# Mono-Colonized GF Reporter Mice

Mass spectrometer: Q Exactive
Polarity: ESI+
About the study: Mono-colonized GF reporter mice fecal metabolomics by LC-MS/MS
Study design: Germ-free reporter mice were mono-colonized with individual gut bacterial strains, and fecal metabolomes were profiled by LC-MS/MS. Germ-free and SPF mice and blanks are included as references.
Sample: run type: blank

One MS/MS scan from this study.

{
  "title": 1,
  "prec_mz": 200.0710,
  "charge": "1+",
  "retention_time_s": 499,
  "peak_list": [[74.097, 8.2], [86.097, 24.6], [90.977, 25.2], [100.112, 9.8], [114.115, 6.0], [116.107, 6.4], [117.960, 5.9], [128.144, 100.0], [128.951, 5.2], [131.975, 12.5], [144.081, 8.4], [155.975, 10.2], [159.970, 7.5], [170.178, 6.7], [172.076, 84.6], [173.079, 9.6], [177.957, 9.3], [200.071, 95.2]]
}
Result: Tentative composition C12H10NO2+. The call may need more than this one scan.
